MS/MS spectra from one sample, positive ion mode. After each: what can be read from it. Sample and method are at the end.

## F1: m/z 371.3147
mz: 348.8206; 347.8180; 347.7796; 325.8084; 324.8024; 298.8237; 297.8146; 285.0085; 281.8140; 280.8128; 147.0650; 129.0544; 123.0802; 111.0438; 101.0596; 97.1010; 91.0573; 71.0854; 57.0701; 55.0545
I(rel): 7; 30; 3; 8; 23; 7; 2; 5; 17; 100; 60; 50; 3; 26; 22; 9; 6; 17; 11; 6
The ion is C22H43O4+. Observed at 0.2 min.
Fragment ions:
- 147.0650 C6H11O4+
- 129.0544 C6H9O3+
- 111.0438 C6H7O2+
- 101.0596 C5H9O2+
- 97.1010 C7H13+
- 71.0854 C5H11+
- 57.0701 C4H9+
- 55.0545 C4H7+

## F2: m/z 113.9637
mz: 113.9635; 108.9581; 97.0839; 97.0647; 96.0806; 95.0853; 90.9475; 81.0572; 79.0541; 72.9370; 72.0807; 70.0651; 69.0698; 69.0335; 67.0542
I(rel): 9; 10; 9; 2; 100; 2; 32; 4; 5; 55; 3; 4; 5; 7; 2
Likely iron adduct ion: FeC2H4NO+. A better scan would help confirm this. Observed at 0.2 min.

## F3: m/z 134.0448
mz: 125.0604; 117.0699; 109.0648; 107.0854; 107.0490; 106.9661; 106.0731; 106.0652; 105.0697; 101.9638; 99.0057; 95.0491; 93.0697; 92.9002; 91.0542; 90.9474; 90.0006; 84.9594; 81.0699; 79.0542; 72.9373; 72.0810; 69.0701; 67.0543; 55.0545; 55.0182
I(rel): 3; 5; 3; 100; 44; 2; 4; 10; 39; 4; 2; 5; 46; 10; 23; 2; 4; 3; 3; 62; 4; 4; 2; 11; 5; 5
Ion formula probably C4H8NO4+. A better scan would help confirm this. Some main peaks are unassigned, so the spectrum may be mixed. Observed at 0.2 min.

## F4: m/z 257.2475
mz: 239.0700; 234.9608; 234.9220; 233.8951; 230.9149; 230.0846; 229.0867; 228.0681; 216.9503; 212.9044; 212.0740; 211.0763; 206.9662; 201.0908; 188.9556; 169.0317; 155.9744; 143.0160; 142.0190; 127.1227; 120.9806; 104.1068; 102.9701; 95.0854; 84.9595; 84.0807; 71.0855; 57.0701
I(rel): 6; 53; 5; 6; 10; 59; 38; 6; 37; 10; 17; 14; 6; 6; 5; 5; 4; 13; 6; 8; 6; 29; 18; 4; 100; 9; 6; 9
Ion formula probably C16H33O2+. A better scan would help confirm this. Some main peaks are unassigned, so the spectrum may be mixed. Observed at 0.2 min.

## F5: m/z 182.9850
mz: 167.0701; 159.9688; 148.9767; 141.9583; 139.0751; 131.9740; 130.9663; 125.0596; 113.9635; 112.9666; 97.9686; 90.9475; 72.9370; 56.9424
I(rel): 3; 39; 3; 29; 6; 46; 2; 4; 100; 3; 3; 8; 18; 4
Reads as inorganic or metal-containing ion. Observed at 0.2 min.

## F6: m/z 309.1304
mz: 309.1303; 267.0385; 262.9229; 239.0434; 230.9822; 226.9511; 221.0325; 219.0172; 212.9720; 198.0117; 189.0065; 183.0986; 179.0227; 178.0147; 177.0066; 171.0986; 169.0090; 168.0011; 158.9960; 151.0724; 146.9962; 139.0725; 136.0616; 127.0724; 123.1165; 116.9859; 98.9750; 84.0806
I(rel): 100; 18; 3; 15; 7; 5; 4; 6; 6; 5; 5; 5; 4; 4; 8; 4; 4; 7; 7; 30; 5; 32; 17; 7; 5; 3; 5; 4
[M+H]+ of C12H16N6O4; probably NECA, CCNC(=O)C1OC(n2cnc3c(N)ncnc32)C(O)C1O or a near isomer. Observed at 0.2 min.

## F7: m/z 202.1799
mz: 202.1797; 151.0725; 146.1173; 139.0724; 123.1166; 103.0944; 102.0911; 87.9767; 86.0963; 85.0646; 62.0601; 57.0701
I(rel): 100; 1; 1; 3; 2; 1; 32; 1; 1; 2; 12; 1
[M+H]+ of C11H23NO2, probably 4-Hydroxy-1-(2-hydroxyethyl)-2,2,6,6-tetramethylpiperidine, CC1(C)CC(O)CC(C)(C)N1CCO. Observed at 0.3 min.
Fragment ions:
- 202.1797 precursor
- 146.1173 C7H16NO2+ (loss of C4H8)
- 123.1166 C9H15+ (loss of C2H9NO2)
- 102.0911 C5H12NO+
- 85.0646 C5H9O+
- 62.0601 C2H8NO+
Ranked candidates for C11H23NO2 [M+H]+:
- 4-Hydroxy-1-(2-hydroxyethyl)-2,2,6,6-tetramethylpiperidine, CC1(C)CC(O)CC(C)(C)N1CCO: 78%
- 1-(2-hydroxyethyl)-2,2,5,6-tetramethylpiperidin-4-ol, CC1C(O)CC(C)(C)N(CCO)C1C: 4%
- 1-(2-hydroxyethyl)-2,2,5,5-tetramethylpiperidin-4-ol, CC1(C)CN(CCO)C(C)(C)CC1O: 4%
- something else: 14%

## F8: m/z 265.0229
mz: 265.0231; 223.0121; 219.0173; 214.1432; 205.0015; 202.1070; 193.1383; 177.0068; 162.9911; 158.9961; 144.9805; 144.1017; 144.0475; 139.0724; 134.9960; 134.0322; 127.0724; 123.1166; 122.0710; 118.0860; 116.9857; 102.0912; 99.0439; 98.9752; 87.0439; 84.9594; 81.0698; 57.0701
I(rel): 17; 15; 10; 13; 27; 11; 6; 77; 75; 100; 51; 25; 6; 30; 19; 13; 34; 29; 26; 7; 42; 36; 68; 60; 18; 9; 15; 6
Likely calcium adduct ion: CaC7H13O8+. Observed at 0.3 min.

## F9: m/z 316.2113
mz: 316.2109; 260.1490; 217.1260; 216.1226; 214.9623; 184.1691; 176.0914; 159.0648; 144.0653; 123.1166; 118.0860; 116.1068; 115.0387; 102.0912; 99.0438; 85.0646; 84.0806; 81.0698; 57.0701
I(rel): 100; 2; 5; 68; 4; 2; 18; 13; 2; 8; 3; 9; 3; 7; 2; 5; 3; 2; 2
[M+H]+ of C16H29NO5; best candidate, uncertain: COC(=O)CCC(=O)OCCN1C(C)(C)CC(O)CC1(C)C. Observed at 0.3 min.
Fragment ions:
- 316.2109 precursor
- 216.1226 C10H18NO4+
- 176.0914 C7H14NO4+
- 159.0648 C7H11O4+
- 123.1166 C9H15+
- 118.0860 C5H12NO2+
- 116.1068 C6H14NO+
- 115.0387 C5H7O3+
- 102.0912 C5H12NO+
- 85.0646 C5H9O+
- 84.0806 C5H10N+
Ranked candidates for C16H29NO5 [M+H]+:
- COC(=O)CCC(=O)OCCN1C(C)(C)CC(O)CC1(C)C: 64%
- C=C(CC(=O)OC)OOCCN1C(C)(C)CC(O)CC1(C)C: 6%
- COC(=O)CCC(=O)OCCN1C(C)(C)CCC(O)C1(C)C: 3%
- something else: 27%

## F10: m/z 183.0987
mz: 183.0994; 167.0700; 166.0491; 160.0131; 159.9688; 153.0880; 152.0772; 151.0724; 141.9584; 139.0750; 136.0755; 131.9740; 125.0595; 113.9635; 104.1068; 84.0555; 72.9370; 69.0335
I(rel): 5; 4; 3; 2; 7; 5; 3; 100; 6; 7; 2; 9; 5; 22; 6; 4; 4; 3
Ion formula probably C6H11N6O+. May be an in-source fragment. Observed at 0.3 min.

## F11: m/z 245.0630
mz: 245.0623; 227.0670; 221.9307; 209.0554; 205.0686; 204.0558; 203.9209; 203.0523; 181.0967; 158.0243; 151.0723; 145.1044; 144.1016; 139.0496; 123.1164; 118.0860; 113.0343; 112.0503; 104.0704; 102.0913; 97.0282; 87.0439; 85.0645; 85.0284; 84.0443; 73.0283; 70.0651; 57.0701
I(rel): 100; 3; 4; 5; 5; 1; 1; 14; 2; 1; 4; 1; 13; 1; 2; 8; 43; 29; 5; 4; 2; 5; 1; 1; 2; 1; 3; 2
Neutral losses: C2H2O to 203.0523. Low-mass fragments fit 113.0343 C4H5N2O2+, 112.0503 C4H6N3O+, 87.0439 C4H7O2+, 84.0443 C4H6NO+, 70.0651 C4H8N+. Observed at 0.3 min.

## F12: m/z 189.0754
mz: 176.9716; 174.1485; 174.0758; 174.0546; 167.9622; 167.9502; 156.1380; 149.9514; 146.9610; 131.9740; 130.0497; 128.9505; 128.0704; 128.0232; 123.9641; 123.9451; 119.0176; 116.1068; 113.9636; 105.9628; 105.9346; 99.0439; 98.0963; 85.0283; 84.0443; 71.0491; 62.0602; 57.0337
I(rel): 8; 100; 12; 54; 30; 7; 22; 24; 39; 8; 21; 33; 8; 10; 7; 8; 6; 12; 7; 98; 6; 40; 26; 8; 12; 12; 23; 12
The ion is C8H13O5+. A better scan would help confirm this. Some main peaks are unassigned, so the spectrum may be mixed. Observed at 0.3 min.

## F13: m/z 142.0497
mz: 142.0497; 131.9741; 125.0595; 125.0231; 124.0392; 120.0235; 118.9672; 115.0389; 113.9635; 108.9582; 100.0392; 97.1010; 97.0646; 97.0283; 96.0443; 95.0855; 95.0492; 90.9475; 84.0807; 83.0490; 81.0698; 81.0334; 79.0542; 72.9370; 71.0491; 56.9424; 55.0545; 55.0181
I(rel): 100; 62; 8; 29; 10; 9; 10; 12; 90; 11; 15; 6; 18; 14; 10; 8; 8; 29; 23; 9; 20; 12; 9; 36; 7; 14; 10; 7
The ion is C6H8NO3+. A better scan would help confirm this. Some main peaks are unassigned, so the spectrum may be mixed. Observed at 0.3 min.

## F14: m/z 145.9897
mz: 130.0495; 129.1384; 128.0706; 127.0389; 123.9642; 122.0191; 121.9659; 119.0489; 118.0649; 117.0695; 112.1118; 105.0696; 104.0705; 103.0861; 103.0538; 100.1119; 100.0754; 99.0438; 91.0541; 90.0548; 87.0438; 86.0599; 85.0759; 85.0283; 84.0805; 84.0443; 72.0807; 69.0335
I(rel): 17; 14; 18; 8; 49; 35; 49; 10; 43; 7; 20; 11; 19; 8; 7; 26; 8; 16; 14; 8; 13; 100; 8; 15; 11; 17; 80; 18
No confident match or formula. Observed at 0.4 min.

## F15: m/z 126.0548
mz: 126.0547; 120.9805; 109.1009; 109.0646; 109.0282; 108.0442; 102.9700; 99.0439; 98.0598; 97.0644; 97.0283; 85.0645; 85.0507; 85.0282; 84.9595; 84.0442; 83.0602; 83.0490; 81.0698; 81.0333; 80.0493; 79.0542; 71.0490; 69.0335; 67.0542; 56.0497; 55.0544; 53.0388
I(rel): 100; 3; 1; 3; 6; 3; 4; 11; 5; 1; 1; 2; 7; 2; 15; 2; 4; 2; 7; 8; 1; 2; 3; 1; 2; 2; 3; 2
The ion is C6H8NO2+. Observed at 0.4 min.
Fragment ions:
- 126.0547 precursor
- 109.0282 C6H5O2+ (loss of NH3)
- 108.0442 C6H6NO+ (loss of H2O)
- 99.0439 C5H7O2+ (loss of HCN)
- 98.0598 C5H8NO+ (loss of CO)
- 97.0283 C5H5O2+ (loss of CH3N)
- 85.0282 C4H5O2+ (loss of C2H3N)
- 84.0442 C4H6NO+ (loss of C2H2O)
- 83.0490 C5H7O+ (loss of HNCO)
- 81.0333 C5H5O+ (loss of CH3NO)
- 80.0493 C5H6N+ (loss of CH2O2)
- 71.0490 C4H7O+ (loss of C2HNO)
- 69.0335 C4H5O+ (loss of C2H3NO)
- 67.0542 C5H7+ (loss of CHNO2)
- 56.0497 C3H6N+ (loss of C3H2O2)
- 55.0544 C4H7+ (loss of C2HNO2)
- 53.0388 C4H5+ (loss of C2H3NO2)

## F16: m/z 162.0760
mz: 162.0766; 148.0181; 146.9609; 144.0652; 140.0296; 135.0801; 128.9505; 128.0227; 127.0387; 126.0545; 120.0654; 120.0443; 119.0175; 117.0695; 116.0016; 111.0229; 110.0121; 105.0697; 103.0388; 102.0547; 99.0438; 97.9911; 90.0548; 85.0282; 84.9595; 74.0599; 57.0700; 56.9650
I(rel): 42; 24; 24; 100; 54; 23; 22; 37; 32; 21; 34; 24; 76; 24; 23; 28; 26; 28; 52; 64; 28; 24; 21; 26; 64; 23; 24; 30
Ion C6H12NO4+, likely [M+H]+ of C6H11NO4; structure open. Observed at 0.4 min.

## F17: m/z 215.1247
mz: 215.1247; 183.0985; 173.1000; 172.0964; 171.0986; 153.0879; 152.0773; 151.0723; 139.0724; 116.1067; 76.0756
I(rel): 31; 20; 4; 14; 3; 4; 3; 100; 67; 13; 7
[M+H]+ of C7H14N6O2; best candidate, uncertain: 2-N,4-N-bis(methoxymethyl)-1,3,5-triazine-2,4,6-triamine, COCNc1nc(N)nc(NCOC)n1. Class: Triazines. Observed at 0.4 min.
Fragment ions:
- 215.1247 precursor
- 183.0985 C6H11N6O+ (loss of CH4O)
- 76.0756 C3H10NO+
Ranked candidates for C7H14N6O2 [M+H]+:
- 2-N,4-N-bis(methoxymethyl)-1,3,5-triazine-2,4,6-triamine, COCNc1nc(N)nc(NCOC)n1: 67%
- 2-N,2-N-bis(methoxymethyl)-1,3,5-triazine-2,4,6-triamine, COCN(COC)c1nc(N)nc(N)n1: 10%
- something else: 23%

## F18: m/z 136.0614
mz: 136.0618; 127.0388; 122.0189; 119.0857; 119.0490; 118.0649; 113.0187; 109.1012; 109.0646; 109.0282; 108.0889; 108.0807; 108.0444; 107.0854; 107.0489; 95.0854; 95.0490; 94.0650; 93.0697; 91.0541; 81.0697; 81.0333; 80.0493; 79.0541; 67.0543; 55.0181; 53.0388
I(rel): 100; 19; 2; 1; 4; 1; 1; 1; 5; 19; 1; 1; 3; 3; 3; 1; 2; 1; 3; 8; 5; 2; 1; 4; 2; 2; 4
Ion formula probably C5H6N5+. Observed at 0.4 min.

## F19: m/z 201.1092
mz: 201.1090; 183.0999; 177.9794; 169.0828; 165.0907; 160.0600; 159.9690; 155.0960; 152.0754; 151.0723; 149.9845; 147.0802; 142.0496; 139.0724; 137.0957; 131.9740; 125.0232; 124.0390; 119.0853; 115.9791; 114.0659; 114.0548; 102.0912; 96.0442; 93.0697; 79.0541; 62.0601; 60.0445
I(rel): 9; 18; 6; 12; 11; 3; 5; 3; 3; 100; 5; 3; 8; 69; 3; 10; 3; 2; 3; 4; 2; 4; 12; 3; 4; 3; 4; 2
Ion C6H13N6O2+, likely [M+H]+ of C6H12N6O2; structure open. A better scan would help confirm this. Observed at 0.4 min.
Ranked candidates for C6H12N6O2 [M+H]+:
- COCNc1nc(N)nc(NCO)n1: 17%
- something else: 83%

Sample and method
Organism or sample type: Alternaria
MS platform: Q Exactive
Extract: ethyl acetate
Method: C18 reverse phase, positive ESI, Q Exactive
Material: fungal culture extract
Time: 3 weeks
Project: Chemical and Genetic Fungal Diversity
